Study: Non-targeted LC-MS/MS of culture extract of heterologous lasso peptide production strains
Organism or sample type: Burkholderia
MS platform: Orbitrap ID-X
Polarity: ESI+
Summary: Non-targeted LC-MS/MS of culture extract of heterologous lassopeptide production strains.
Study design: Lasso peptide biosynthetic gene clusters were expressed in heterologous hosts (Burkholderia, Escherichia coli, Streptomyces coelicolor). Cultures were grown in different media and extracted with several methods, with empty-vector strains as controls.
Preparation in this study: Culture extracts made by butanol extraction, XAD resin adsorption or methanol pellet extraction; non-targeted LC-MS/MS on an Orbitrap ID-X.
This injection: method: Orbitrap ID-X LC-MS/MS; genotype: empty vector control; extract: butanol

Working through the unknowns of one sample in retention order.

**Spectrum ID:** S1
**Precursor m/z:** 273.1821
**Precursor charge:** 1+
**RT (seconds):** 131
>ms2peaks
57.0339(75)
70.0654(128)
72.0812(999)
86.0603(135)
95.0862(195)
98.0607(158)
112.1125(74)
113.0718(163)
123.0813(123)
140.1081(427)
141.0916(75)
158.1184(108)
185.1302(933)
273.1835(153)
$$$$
Fragments with one fitting formula: 112.1125 C7H14N+, 86.0603 C4H8NO+, 72.0812 C4H10N+, 70.0654 C4H8N+, 57.0339 C3H5O+. Formula: undetermined. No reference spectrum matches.

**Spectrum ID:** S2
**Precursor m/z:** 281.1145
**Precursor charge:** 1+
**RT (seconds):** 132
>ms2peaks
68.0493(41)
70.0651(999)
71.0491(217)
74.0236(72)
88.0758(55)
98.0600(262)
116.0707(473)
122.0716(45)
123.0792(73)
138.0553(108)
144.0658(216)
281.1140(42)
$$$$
Fragments with one fitting formula: 144.0658 C6H10NO3+, 138.0553 C7H8NO2+, 116.0707 C5H10NO2+, 98.0600 C5H8NO+, 88.0758 C4H10NO+, 74.0236 C2H4NO2+, 71.0491 C4H7O+, 70.0651 C4H8N+. Commonly read as 70.0651 (proline immonium), though other structures fit. Ranked ion formulas (unconfirmed): C13H17N2O5+ (score 0.19, explains 81%). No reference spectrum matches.

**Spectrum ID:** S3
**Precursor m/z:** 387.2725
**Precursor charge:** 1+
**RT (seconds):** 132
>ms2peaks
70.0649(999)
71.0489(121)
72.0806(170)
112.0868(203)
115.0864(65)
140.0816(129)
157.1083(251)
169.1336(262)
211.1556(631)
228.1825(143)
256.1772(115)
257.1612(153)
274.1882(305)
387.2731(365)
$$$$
[M+H]+ of C17H34N6O4; a weak lead is Arg-Val-Ile, CCC(C)C(NC(=O)C(NC(=O)C(N)CCCN=C(N)N)C(C)C)C(=O)O or something close to it. Class: Polypeptides. Confidence 0.51.
Assigned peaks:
  387.2731: precursor
  257.1612: C11H21N4O3+
  256.1772: C11H22N5O2+
  228.1825: C10H22N5O+
  211.1556: C10H19N4O+
  169.1336: C9H17N2O+
  157.1083: C6H13N4O+
  140.0816: C6H10N3O+
  115.0864: C5H11N2O+
  112.0868: C5H10N3+
  72.0806: C4H10N+
  71.0489: C4H7O+
  70.0649: C4H8N+
Ranked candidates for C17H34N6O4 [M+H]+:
  17% Arg-Val-Ile, CCC(C)C(NC(=O)C(NC(=O)C(N)CCCN=C(N)N)C(C)C)C(=O)O
  5% Arg-Val-Leu, CC(C)CC(NC(=O)C(NC(=O)C(N)CCCN=C(N)N)C(C)C)C(=O)O
  78% none of these

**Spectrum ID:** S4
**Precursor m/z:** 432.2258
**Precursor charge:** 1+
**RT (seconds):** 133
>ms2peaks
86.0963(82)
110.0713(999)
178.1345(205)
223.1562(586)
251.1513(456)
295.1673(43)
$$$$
[M+H]+ of C21H29N5O5; a weak lead is CCC(C)C(NC(=O)C(N)Cc1cnc[nH]1)C(=O)NC(Cc1ccc(O)cc1)C(=O)O or something close to it. Confidence 0.52.
Assigned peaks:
  251.1513: C14H21NO3+•
  178.1345: C10H16N3+
  110.0713: C5H8N3+
  86.0963: C5H12N+
Ranked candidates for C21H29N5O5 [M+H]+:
  6% CCC(C)C(NC(=O)C(N)Cc1cnc[nH]1)C(=O)NC(Cc1ccc(O)cc1)C(=O)O
  4% CC(C)CC(NC(=O)C(N)Cc1cnc[nH]1)C(=O)NC(Cc1ccc(O)cc1)C(=O)O
  90% none of these

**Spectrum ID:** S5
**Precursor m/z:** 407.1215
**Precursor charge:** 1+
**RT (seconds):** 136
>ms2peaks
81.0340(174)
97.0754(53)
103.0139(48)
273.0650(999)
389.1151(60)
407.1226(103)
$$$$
Fragments with one fitting formula: 97.0754 C5H9N2+, 81.0340 C5H5O+. Formula: undetermined. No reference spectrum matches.

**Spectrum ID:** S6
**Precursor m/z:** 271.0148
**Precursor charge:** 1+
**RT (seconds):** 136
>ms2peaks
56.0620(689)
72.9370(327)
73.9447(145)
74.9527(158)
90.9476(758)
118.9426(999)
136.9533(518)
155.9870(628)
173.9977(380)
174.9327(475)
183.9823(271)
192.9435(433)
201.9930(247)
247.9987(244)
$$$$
Likely inorganic or metal-containing ion. Confidence 0.65.

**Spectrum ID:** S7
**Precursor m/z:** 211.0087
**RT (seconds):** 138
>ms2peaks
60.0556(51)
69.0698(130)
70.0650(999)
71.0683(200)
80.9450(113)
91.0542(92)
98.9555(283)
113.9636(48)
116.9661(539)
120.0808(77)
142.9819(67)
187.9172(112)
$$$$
Formula: undetermined. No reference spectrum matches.

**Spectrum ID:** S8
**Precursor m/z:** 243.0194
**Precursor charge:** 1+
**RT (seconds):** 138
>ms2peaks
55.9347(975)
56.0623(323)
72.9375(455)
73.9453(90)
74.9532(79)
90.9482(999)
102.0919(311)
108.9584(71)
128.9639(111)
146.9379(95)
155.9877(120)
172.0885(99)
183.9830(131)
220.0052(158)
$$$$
Likely inorganic or metal-containing ion. Confidence 0.65.

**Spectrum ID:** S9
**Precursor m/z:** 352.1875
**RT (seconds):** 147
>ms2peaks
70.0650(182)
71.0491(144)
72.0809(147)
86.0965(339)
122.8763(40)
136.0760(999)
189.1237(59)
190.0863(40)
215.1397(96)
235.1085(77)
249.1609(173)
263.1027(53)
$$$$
[M+H]+ of C17H25N3O5; a weak lead is Tyr-Leu-Gly, CC(C)CC(NC(=O)C(N)Cc1ccc(O)cc1)C(=O)NCC(=O)O or something close to it. Confidence 0.52.
Assigned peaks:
  263.1027: C13H15N2O4+
  235.1085: C12H15N2O3+
  215.1397: C10H19N2O3+
  190.0863: C11H12NO2+
  189.1237: C8H17N2O3+
  136.0760: C8H10NO+
  86.0965: C5H12N+
  72.0809: C4H10N+
  71.0491: C4H7O+
  70.0650: C4H8N+
Ranked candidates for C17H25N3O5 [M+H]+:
  40% Tyr-Leu-Gly, CC(C)CC(NC(=O)C(N)Cc1ccc(O)cc1)C(=O)NCC(=O)O
  11% Tyr-Ile-Gly, CCC(C)C(NC(=O)C(N)Cc1ccc(O)cc1)C(=O)NCC(=O)O
  49% none of these

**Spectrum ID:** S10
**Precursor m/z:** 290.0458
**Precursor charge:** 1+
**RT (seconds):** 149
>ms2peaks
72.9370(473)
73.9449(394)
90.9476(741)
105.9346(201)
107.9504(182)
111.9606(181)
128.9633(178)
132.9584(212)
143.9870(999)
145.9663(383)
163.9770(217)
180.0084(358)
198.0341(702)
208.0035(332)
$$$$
Likely inorganic or metal-containing ion. Confidence 0.65.

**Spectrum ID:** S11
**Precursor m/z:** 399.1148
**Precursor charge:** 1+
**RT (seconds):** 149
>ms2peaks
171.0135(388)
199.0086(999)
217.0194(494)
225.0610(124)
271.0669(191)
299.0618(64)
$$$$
Ranked ion formulas (unconfirmed): C15H27O8S2+ (score 0.09, explains 95%). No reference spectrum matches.

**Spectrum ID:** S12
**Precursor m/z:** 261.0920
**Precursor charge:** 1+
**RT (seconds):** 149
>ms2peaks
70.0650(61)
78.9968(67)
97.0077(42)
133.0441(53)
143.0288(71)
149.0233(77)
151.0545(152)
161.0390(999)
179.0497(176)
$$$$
Fragments with one fitting formula: 151.0545 C12H7+, 70.0650 C4H8N+. Ranked ion formulas (unconfirmed): C18H13O2+ (score 0.45, explains 54%). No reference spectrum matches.

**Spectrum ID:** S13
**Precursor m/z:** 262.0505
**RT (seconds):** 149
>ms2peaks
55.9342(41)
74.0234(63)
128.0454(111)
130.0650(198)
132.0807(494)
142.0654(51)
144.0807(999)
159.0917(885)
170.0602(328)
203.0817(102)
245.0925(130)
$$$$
Fragments with one fitting formula: 74.0234 C2H4NO2+. Formula: undetermined. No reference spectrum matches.

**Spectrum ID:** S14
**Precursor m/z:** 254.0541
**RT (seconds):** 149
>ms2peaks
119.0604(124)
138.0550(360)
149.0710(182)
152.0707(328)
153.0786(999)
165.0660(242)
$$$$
Best ion formula, uncertain: C11H9N3NaO3+. This ion alone may not settle the call. Some main peaks are unassigned, so the spectrum may be mixed.

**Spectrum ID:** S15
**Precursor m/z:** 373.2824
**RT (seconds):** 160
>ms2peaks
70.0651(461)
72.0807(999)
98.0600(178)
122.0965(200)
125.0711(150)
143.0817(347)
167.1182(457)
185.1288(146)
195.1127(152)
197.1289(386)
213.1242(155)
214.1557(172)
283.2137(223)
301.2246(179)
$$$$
Fragments with one fitting formula: 167.1182 C9H15N2O+, 143.0817 C6H11N2O2+, 125.0711 C6H9N2O+, 122.0965 C8H12N+, 98.0600 C5H8NO+, 72.0807 C4H10N+, 70.0651 C4H8N+. Commonly read as 70.0651 (proline immonium), though other structures fit. Formula: undetermined. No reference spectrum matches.

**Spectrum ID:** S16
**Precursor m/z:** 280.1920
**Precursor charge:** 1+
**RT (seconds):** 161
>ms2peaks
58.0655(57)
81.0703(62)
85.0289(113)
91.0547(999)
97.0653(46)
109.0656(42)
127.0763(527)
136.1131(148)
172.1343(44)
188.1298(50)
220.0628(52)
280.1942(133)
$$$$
Best ion formula, uncertain: C16H26NO3+. A better scan would help confirm this. Confidence 0.76.
Assigned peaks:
  127.0763: C7H11O2+
  109.0656: C7H9O+
  97.0653: C6H9O+
  91.0547: C7H7+
  85.0289: C4H5O2+
  81.0703: C6H9+
  58.0655: C3H8N+

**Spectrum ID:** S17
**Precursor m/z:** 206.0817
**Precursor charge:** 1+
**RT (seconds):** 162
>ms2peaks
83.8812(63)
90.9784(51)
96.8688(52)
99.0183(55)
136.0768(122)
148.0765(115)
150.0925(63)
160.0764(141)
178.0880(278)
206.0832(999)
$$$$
Losses from the precursor: CH2O2 to 160.0764. Formula: undetermined. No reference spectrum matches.

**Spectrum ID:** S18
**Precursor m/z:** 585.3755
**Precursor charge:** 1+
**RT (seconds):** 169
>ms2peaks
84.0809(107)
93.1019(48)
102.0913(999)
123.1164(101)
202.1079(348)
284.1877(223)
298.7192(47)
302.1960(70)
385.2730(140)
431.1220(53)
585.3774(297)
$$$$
Best ion formula, uncertain: C30H53N2O9+. Confidence 0.69.
Assigned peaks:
  585.3774: precursor
  302.1960: C15H28NO5+
  284.1877: C18H24N2O+•
  202.1079: C9H16NO4+
  123.1164: C9H15+
  102.0913: C5H12NO+
  84.0809: C5H10N+
Ranked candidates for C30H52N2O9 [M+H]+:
  10% CC1(C)CC(OC(=O)CCC(=O)OC2CC(C)(C)N(CCOC(=O)CCC(=O)O)C(C)(C)C2)CC(C)(C)N1CCO (in silico)
  90% none of these

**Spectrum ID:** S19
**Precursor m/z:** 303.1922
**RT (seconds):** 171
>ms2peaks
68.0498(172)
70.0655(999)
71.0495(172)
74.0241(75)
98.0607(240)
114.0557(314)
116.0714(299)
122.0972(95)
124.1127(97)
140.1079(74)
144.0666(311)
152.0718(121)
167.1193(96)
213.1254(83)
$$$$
Best ion formula, uncertain: C14H27N2O5+. Confidence 0.67.
Assigned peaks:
  124.1127: C8H14N+
  122.0972: C8H12N+
  116.0714: C5H10NO2+
  114.0557: C5H8NO2+
  98.0607: C5H8NO+
  74.0241: C2H4NO2+
  71.0495: C4H7O+
  70.0655: C4H8N+
  68.0498: C4H6N+

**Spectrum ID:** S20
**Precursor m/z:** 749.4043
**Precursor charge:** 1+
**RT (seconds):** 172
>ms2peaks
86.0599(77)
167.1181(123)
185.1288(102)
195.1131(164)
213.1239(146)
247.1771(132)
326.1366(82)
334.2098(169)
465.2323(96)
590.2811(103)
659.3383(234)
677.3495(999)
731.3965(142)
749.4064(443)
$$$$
Fragments with one fitting formula: 167.1181 C9H15N2O+, 86.0599 C4H8NO+. Formula: undetermined. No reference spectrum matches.

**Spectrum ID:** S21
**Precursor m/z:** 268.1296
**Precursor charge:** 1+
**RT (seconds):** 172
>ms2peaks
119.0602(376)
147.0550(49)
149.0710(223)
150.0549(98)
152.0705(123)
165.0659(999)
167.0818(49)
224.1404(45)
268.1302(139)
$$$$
Best ion formula, uncertain: C12H18N3O4+. Confidence 0.63.
Assigned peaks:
  268.1302: precursor
  167.0818: C8H11N2O2+
  165.0659: C8H9N2O2+
  152.0705: C8H10NO2+
  150.0549: C8H8NO2+
  149.0710: C8H9N2O+
  147.0550: C8H7N2O+
  119.0602: C7H7N2+

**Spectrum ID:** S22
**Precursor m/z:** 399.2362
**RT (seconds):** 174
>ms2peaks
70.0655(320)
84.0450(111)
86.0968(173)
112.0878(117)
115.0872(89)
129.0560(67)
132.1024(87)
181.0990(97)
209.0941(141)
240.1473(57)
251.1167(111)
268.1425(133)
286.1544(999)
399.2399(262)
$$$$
[M+H]+ of C17H30N6O5; a weak lead is Pyroglutamylisoleucylarginine, CCC(C)C(NC(=O)C1CCC(=O)N1)C(=O)NC(CCCN=C(N)N)C(=O)O or something close to it. Confidence 0.60.
Assigned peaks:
  286.1544: C16H20N3O2+
  251.1167: C14H13N5+•
  209.0941: C13H11N3+•
  132.1024: C6H14NO2+
  115.0872: C5H11N2O+
  86.0968: C5H12N+
  84.0450: C4H6NO+
  70.0655: C4H8N+

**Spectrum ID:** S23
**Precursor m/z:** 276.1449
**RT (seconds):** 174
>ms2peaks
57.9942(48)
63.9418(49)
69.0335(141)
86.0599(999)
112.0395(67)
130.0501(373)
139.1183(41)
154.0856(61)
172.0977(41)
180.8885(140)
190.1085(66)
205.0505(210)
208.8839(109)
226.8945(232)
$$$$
Fragments with one fitting formula: 130.0501 C5H8NO3+, 112.0395 C5H6NO2+, 86.0599 C4H8NO+, 69.0335 C4H5O+. Formula: undetermined. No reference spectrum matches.

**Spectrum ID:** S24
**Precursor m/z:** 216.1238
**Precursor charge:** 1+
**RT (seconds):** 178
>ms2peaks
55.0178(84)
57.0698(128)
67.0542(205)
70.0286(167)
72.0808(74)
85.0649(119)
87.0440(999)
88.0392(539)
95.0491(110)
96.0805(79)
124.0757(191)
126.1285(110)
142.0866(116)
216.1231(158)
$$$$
Best ion formula, uncertain: C10H18NO4+. Confidence 0.79.
Assigned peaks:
  216.1231: precursor
  142.0866: C7H12NO2+
  126.1285: C8H16N+
  124.0757: C7H10NO+
  96.0805: C6H10N+
  95.0491: C6H7O+
  88.0392: C3H6NO2+
  87.0440: C4H7O2+
  85.0649: C5H9O+
  72.0808: C4H10N+
  70.0286: C3H4NO+
  67.0542: C5H7+
  57.0698: C4H9+
  55.0178: C3H3O+
Ranked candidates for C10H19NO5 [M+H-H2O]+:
  26% Methyl pantothenate, COC(=O)CCNC(=O)C(O)C(C)(C)CO
  6% Hopantenic acid, CC(C)(CO)C(O)C(=O)NCCCC(=O)O
  68% none of these

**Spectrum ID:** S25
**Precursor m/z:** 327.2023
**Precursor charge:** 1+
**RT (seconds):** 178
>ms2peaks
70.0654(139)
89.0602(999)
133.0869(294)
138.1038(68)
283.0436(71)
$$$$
Fragments with one fitting formula: 89.0602 C4H9O2+, 70.0654 C4H8N+. Commonly read as 89.0602 (polyethylene glycol unit), though other structures fit. Formula: undetermined. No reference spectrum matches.

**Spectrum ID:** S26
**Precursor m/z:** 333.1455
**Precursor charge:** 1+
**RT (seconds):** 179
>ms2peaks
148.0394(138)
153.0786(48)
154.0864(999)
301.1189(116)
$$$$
Likely formula C17H20N2O5 ([M+H]+, ion C17H21N2O5+). Confidence 0.86.
Assigned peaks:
  301.1189: C16H17N2O4+
  154.0864: C8H12NO2+
  148.0394: C8H6NO2+

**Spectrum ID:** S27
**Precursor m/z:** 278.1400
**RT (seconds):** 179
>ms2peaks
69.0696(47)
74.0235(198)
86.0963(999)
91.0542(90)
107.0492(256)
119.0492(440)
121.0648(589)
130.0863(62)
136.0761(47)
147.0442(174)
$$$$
Ranked ion formulas (unconfirmed): C15H20NO4+ (score 0.56, explains 96%). Assuming C15H20NO4+: fragment formulas: 147.0442 C9H7O2+, 136.0761 C8H10NO+, 130.0863 C6H12NO2+, 121.0648 C8H9O+, 119.0492 C8H7O+, 107.0492 C7H7O+, 91.0542 C7H7+, 86.0963 C5H12N+, 74.0235 C2H4NO2+, 69.0696 C5H9+. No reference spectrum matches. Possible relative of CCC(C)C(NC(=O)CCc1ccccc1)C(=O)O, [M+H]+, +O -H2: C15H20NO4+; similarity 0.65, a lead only.

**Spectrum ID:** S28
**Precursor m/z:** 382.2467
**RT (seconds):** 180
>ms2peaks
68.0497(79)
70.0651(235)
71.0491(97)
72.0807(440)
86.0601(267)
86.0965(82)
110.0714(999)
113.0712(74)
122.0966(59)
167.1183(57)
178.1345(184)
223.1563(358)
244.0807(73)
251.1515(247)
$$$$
[M+H]+ of C18H31N5O4; a weak lead is CCC(C)C(NC(=O)C(NC(=O)C(N)Cc1cnc[nH]1)C(C)CC)C(=O)O or something close to it. Class: Polypeptides. Confidence 0.52.
Assigned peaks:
  251.1515: C14H21NO3+•
  223.1563: C13H21NO2+•
  178.1345: C10H16N3+
  167.1183: C9H15N2O+
  122.0966: C8H12N+
  113.0712: C5H9N2O+
  110.0714: C5H8N3+
  86.0965: C5H12N+
  86.0601: C4H8NO+
  72.0807: C4H10N+
  71.0491: C4H7O+
  70.0651: C4H8N+
  68.0497: C4H6N+
Ranked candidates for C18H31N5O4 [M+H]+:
  16% CC(C)CC(NC(=O)C(CC(C)C)NC(=O)C(N)Cc1cnc[nH]1)C(=O)O
  8% CCC(C)C(NC(=O)C(CC(C)C)NC(=O)C(N)Cc1cnc[nH]1)C(=O)O
  8% CCC(C)C(NC(=O)C(NC(=O)C(N)Cc1cnc[nH]1)C(C)CC)C(=O)O
  6% CCC(C)C(NC(=O)C(N)Cc1cnc[nH]1)C(=O)NC(CC(C)C)C(=O)O
  62% none of these

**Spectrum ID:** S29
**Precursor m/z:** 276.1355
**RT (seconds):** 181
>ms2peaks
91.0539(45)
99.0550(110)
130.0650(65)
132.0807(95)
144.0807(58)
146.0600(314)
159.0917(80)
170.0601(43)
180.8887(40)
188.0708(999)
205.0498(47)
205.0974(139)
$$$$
[M+H]+ of C14H17N3O3; a weak lead is Alanyl-tryptophan, CC(N)C(=O)NC(Cc1c[nH]c2ccccc12)C(=O)O or something close to it. Confidence 0.69.
Assigned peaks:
  205.0974: C11H13N2O2+
  188.0708: C11H10NO2+
  170.0601: C11H8NO+
  159.0917: C10H11N2+
  146.0600: C9H8NO+
  144.0807: C10H10N+
  132.0807: C9H10N+
  130.0650: C9H8N+
  99.0550: C4H7N2O+
  91.0539: C7H7+
Ranked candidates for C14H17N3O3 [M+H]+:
  69% Alanyl-tryptophan, CC(N)C(=O)NC(Cc1c[nH]c2ccccc12)C(=O)O
  31% none of these
